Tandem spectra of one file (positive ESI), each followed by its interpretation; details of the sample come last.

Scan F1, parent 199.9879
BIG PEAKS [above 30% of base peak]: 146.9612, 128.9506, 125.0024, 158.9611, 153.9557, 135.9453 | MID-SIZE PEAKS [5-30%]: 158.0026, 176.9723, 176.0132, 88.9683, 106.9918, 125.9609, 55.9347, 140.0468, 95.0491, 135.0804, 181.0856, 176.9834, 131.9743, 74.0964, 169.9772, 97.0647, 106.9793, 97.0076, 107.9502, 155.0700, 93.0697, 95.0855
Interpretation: Reads as iron adduct ion (FeC5H8N2O3+). RT = 2.3 min

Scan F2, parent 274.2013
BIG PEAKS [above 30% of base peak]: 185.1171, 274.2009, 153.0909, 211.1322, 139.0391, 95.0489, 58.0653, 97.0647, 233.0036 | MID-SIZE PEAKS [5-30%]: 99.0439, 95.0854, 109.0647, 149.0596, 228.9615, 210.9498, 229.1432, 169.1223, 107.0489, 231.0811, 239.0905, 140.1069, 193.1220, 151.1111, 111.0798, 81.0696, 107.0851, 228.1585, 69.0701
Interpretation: The ion is C14H28NO4+. A better scan would help confirm this. RT = 2.1 min.
Peaks: 274.2009: C14H28NO4+ (precursor); 229.1432: C12H21O4+ (loss of C2H7N); 228.1585: C12H22NO3+ (loss of C2H6O); 211.1322: C12H19O3+ (loss of C2H9NO); 193.1220: C12H17O2+ (loss of C2H11NO2); 185.1171: C10H17O3+ (loss of C4H11NO); 169.1223: C10H17O2+; 149.0596: C9H9O2+; 139.0391: C7H7O3+; 111.0798: C7H11O+; 109.0647: C7H9O+; 107.0851: C8H11+; 107.0489: C7H7O+; 99.0439: C5H7O2+; 97.0647: C6H9O+; 95.0854: C7H11+; 95.0489: C6H7O+; 81.0696: C6H9+; 69.0701: C5H9+

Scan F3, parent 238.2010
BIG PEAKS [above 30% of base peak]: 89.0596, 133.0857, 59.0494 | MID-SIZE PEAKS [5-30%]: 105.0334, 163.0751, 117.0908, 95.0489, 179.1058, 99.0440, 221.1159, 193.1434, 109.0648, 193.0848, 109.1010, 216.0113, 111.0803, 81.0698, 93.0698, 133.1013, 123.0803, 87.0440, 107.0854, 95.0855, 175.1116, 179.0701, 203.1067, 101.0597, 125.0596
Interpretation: Ion formula probably C11H28NO4+. RT = 2.2 min.
Peaks: 193.1434: C9H21O4+ (loss of C2H7N); 123.0803: C8H11O+; 117.0908: C6H13O2+; 111.0803: C7H11O+; 109.1010: C8H13+; 109.0648: C7H9O+; 107.0854: C8H11+; 101.0597: C5H9O2+; 99.0440: C5H7O2+; 95.0855: C7H11+; 95.0489: C6H7O+; 93.0698: C7H9+; 89.0596: C4H9O2+; 87.0440: C4H7O2+; 81.0698: C6H9+; 59.0494: C3H7O+

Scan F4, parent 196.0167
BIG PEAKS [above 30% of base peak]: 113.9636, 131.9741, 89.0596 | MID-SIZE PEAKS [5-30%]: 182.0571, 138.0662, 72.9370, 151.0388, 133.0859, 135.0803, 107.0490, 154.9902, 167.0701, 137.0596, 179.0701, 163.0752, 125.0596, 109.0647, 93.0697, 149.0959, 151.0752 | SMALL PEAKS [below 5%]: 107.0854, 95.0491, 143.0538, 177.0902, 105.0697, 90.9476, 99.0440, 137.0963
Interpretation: Reads as iron adduct ion (FeC6H10N3O+). RT = 2.3 min

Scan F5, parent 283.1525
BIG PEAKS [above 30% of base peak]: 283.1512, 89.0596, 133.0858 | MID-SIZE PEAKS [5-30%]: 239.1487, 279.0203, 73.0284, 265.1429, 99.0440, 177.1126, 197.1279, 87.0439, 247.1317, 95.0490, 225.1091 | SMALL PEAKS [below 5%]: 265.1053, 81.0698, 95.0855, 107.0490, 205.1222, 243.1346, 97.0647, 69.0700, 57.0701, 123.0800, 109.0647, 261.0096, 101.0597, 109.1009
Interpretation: Neutral losses: H2O to 265.1429. Fragments with one fitting formula: 133.0858 C6H13O3+, 99.0440 C5H7O2+, 95.0490 C6H7O+, 89.0596 C4H9O2+, 87.0439 C4H7O2+, 73.0284 C3H5O2+. Possible markers: 133.0858 (polyethylene glycol unit), 89.0596 (polyethylene glycol unit). RT = 2.1 min

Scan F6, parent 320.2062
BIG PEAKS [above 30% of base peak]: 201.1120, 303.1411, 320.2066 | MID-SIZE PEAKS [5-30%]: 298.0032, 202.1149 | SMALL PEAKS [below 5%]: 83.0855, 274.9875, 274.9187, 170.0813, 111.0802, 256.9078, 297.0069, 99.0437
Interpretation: C15H30NO6+; most likely C15H26O6 as [M+NH4]+. No structure assigned. A better scan would help confirm this. RT = 2.1 min.
Peaks: 320.2066: C15H30NO6+ (precursor); 201.1120: C10H17O4+; 83.0855: C6H11+

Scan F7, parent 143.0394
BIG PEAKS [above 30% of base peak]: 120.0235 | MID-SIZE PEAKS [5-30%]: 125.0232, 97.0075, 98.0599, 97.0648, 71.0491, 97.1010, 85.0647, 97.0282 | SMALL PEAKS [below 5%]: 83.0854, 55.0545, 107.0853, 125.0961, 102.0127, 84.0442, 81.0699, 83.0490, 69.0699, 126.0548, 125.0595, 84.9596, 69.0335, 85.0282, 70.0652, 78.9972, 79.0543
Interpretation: Fragments with one fitting formula: 98.0599 C5H8NO+, 97.0648 C6H9O+, 71.0491 C4H7O+. RT = 2.3 min

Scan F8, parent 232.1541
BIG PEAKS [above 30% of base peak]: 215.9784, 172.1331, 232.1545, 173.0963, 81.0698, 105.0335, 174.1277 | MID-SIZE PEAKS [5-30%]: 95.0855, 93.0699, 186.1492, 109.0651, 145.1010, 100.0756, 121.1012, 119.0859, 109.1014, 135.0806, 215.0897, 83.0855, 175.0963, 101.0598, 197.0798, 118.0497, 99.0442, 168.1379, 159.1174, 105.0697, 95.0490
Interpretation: Ion formula probably C11H22NO4+. RT = 2.2 min.
Peaks: 232.1545: C11H22NO4+ (precursor); 186.1492: C10H20NO2+ (loss of CH2O2); 175.0963: C8H15O4+ (loss of C3H7N); 172.1331: C9H18NO2+ (loss of C2H4O2); 168.1379: C10H18NO+ (loss of CH2O2 + H2O); 135.0806: C9H11O+ (loss of C2H11NO3); 121.1012: C9H13+; 119.0859: C9H11+; 118.0497: C4H8NO3+; 109.1014: C8H13+; 109.0651: C7H9O+; 105.0697: C8H9+; 105.0335: C7H5O+; 101.0598: C5H9O2+; 100.0756: C5H10NO+; 99.0442: C5H7O2+; 95.0855: C7H11+; 95.0490: C6H7O+; 93.0699: C7H9+; 83.0855: C6H11+; 81.0698: C6H9+

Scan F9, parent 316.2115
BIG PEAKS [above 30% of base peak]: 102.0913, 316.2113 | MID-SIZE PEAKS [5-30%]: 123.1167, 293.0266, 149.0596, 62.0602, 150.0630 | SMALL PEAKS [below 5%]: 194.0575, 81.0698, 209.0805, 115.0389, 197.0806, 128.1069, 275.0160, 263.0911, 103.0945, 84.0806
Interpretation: C16H30NO5+; most likely C16H29NO5 as [M+H]+. No structure assigned. Class: Fatty Acyls. RT = 2.2 min.
Peaks: 316.2113: C16H30NO5+ (precursor); 149.0596: C9H9O2+; 123.1167: C9H15+; 102.0913: C5H12NO+; 81.0698: C6H9+; 62.0602: C2H8NO+
Candidates for C16H29NO5 [M+H]+, with the chance of each: COC(=O)CCC(=O)OCCN1C(C)(C)CC(O)CC1(C)C: 0.11; CC1(C)CC(OC(=O)CCCC(=O)O)CC(C)(C)N1CCO (in silico): 0.03; COC(=O)CCC(=O)OC1CC(C)(C)N(CCO)C(C)(C)C1 (in silico): 0.03; something else: 0.83

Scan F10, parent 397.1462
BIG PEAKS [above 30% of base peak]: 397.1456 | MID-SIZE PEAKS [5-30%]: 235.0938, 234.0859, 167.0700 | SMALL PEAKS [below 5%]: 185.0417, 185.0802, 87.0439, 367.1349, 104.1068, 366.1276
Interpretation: [M+Na]+ of C17H26O9; a weak lead is Dihydrosyringin, COc1cc(CCCO)cc(OC)c1OC1OC(CO)C(O)C(O)C1O or something close to it. RT = 2.3 min.
Peaks: 397.1456: C17H26NaO9+ (precursor); 367.1349: C16H24NaO8+ (loss of CH2O); 235.0938: C11H16NaO4+; 234.0859: C11H15NaO4+•; 185.0802: C9H13O4+; 185.0417: C6H10NaO5+; 167.0700: C9H11O3+; 87.0439: C4H7O2+
Candidates for C17H26O9 [M+Na]+, with the chance of each: Dihydrosyringin, COc1cc(CCCO)cc(OC)c1OC1OC(CO)C(O)C(O)C1O: 0.41; something else: 0.59

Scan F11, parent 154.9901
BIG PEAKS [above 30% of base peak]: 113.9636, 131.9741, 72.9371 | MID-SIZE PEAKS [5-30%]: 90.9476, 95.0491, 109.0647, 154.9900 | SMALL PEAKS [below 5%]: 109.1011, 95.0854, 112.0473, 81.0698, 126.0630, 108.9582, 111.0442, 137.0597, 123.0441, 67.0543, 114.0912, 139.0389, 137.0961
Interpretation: Likely inorganic or metal-containing ion. RT = 2.3 min

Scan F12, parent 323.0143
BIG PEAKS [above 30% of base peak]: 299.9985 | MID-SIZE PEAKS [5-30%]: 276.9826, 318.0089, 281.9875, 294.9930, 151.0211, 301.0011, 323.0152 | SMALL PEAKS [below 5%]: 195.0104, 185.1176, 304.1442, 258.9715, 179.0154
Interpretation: Reads as iron adduct ion (FeC12H15N2O3S+). RT = 2.1 min

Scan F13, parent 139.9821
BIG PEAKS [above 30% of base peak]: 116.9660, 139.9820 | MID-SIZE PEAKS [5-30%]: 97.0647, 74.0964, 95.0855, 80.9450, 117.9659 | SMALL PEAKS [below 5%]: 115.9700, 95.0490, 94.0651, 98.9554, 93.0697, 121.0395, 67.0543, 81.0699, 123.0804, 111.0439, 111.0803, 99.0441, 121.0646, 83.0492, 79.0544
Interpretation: No annotation. RT = 2.1 min

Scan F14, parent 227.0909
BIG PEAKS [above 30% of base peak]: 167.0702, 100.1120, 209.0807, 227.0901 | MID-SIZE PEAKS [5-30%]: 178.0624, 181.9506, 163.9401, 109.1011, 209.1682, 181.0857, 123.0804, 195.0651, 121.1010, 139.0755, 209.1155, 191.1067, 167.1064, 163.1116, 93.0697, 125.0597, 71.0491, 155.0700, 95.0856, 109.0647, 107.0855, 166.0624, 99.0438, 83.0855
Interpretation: C11H15O5+; most likely C11H14O5 as [M+H]+. No structure assigned. RT = 2.1 min.
Peaks: 227.0901: C11H15O5+ (precursor); 209.0807: C11H13O4+ (loss of H2O); 195.0651: C10H11O4+ (loss of CH4O); 181.0857: C10H13O3+ (loss of CH2O2); 178.0624: C10H10O3+•; 167.0702: C9H11O3+ (loss of C2H4O2); 166.0624: C9H10O3+•; 155.0700: C8H11O3+ (loss of C3H4O2); 139.0755: C8H11O2+ (loss of C3H4O3); 125.0597: C7H9O2+; 123.0804: C8H11O+; 121.1010: C9H13+; 109.1011: C8H13+; 109.0647: C7H9O+; 107.0855: C8H11+; 99.0438: C5H7O2+; 95.0856: C7H11+; 93.0697: C7H9+; 83.0855: C6H11+; 71.0491: C4H7O+

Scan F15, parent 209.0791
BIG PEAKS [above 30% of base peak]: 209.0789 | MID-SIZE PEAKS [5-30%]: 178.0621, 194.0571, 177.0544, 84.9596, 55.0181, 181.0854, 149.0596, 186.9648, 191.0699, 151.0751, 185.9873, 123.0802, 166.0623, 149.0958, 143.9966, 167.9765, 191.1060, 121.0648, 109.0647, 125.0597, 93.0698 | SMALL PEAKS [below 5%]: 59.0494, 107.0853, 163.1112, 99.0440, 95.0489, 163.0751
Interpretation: Fragments with one fitting formula: 149.0958 C10H13O+, 125.0597 C7H9O2+, 123.0802 C8H11O+, 121.0648 C8H9O+, 109.0647 C7H9O+, 107.0853 C8H11+, 99.0440 C5H7O2+, 95.0489 C6H7O+, 93.0698 C7H9+, 59.0494 C3H7O+, 55.0181 C3H3O+. RT = 2.2 min

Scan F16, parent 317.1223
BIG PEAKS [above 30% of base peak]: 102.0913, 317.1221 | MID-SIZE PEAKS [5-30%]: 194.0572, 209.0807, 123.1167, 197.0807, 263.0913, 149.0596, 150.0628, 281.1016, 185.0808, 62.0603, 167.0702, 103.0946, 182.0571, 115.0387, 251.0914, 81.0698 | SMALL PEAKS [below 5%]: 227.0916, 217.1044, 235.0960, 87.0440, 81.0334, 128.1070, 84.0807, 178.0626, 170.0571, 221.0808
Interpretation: C14H21O8+; most likely C14H20O8 as [M+H]+. No structure assigned. RT = 2.2 min

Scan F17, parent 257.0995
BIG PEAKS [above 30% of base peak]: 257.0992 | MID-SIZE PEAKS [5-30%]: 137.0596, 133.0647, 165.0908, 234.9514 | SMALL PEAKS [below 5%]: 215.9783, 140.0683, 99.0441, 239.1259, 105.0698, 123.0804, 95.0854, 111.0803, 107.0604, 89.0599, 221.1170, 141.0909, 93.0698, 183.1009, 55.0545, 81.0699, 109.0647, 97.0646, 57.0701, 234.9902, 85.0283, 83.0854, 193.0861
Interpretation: Ion formula probably C10H18NaO6+. This ion alone may not settle the call. RT = 2.3 min.
Peaks: 257.0992: C10H18NaO6+ (precursor); 183.1009: C10H15O3+ (loss of H3NaO3); 165.0908: C10H13O2+ (loss of H5NaO4); 141.0909: C8H13O2+; 137.0596: C8H9O2+; 133.0647: C9H9O+; 123.0804: C8H11O+; 111.0803: C7H11O+; 109.0647: C7H9O+; 105.0698: C8H9+; 99.0441: C5H7O2+; 97.0646: C6H9O+; 95.0854: C7H11+; 93.0698: C7H9+; 89.0599: C4H9O2+; 85.0283: C4H5O2+; 83.0854: C6H11+; 81.0699: C6H9+; 57.0701: C4H9+; 55.0545: C4H7+

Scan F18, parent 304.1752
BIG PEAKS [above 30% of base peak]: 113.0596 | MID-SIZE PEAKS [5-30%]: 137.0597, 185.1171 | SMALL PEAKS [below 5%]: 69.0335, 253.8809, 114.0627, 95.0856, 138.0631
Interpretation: [M+NH4]+ of C14H22O6, probably C=C(C)C(=O)OCCOCCOCCOC(=O)C(=C)C. Class: Carboxylic acids and derivatives. RT = 2.0 min.
Peaks: 185.1171: C10H17O3+; 137.0597: C8H9O2+; 113.0596: C6H9O2+ from *CCOC(=O)C(=C)C
Candidates for C14H22O6 [M+NH4]+, with the chance of each: C=C(C)C(=O)OCCOCCOCCOC(=O)C(=C)C: 0.75; something else: 0.25

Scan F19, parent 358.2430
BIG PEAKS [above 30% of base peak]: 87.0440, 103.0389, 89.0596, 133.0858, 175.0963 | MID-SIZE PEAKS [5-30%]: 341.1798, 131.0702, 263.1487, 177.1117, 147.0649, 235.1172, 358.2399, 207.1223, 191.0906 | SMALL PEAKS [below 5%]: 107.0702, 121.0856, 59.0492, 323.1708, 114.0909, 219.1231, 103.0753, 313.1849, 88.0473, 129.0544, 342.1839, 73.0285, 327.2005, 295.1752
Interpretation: Ion formula probably C15H36NO8+. RT = 2.2 min.
Peaks: 358.2399: C15H36NO8+ (precursor); 263.1487: C12H23O6+ (loss of C3H13NO2); 191.0906: C8H15O5+; 177.1117: C8H17O4+; 175.0963: C8H15O4+; 147.0649: C6H11O4+; 133.0858: C6H13O3+; 131.0702: C6H11O3+; 121.0856: C5H13O3+; 107.0702: C4H11O3+; 103.0389: C4H7O3+; 89.0596: C4H9O2+; 87.0440: C4H7O2+; 59.0492: C3H7O+

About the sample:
Source given for the study: built environment
Mass spectrometer: Q Exactive
Study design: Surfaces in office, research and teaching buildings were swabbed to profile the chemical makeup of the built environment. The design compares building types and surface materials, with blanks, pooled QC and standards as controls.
Method: C18 positive ESI Q Exactive Plus
Material: linoleum surface swab
Extract: 50% ethanol
Surface location: floor_by_exit
Setting: research building
Title: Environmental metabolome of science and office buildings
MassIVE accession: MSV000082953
